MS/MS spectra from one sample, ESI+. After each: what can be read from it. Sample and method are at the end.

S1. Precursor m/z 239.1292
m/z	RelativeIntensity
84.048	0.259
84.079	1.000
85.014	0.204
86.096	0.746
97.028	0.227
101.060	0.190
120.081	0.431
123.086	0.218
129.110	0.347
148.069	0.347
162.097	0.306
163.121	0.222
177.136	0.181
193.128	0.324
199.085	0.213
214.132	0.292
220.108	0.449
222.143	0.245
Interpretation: Small ions: 120.081 C8H10N+. Often a marker: 120.081 (phenylalanine immonium); isomers are possible. Retention time: 103 s.

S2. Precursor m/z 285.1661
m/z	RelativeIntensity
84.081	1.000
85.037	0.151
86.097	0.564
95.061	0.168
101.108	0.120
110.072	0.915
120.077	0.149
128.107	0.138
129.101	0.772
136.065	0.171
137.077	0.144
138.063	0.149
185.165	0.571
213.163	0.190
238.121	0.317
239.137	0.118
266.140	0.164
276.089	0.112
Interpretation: Small ions: 101.108 C5H13N2+, 86.097 C5H12N+, 84.081 C5H10N+. Often a marker: 86.097 (leucine or isoleucine immonium), 84.081 (lysine or pipecolate immonium); isomers are possible. Retention time: 60 s.

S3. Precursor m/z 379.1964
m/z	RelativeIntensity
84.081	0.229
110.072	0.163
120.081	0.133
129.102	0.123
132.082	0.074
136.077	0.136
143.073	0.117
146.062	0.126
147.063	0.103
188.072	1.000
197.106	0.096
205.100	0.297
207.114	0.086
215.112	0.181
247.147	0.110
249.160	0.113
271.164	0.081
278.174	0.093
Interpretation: Small ions: 136.077 C8H10NO+, 132.082 C9H10N+, 120.081 C8H10N+, 84.081 C5H10N+. Often a marker: 84.081 (lysine or pipecolate immonium); isomers are possible. Retention time: 87 s.

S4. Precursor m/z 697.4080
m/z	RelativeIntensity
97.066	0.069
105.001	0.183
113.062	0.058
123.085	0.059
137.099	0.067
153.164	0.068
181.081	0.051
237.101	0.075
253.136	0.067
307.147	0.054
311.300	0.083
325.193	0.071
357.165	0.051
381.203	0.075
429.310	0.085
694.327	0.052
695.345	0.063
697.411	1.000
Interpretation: Small ions: 153.164 C11H21+. Retention time: 564 s.

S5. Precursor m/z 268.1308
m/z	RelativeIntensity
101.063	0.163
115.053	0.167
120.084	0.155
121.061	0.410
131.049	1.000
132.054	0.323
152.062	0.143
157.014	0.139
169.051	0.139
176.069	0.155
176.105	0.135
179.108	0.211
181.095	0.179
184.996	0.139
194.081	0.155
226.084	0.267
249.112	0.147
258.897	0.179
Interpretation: Tentatively Tasimelteon, CCC(=O)NCC1CC1c1cccc2c1CCO2 (C15H19NO2, [M+Na]+). Retention time: 195 s.

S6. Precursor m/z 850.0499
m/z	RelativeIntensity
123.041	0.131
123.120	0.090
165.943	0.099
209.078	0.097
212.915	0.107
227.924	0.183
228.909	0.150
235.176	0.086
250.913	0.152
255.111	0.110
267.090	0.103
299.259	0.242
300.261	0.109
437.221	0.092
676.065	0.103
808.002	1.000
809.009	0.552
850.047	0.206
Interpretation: Losses from the precursor: C3H6 to 808.002. Retention time: 407 s.

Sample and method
Sample origin: Eggerthella lenta
MS platform: maXis
Study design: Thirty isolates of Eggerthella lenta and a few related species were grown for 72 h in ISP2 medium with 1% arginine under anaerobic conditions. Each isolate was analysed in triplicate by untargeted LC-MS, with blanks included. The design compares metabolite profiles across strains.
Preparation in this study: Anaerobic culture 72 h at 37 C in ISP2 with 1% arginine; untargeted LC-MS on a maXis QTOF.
Setting: anaerobic, 37 C
Strain: DSM11863
Method: maXis
Time: 72 h
Medium: ISP2 with 1% arginine
Title: UCSF E lenta cultures of 30 isolates
Keywords: culture
Repository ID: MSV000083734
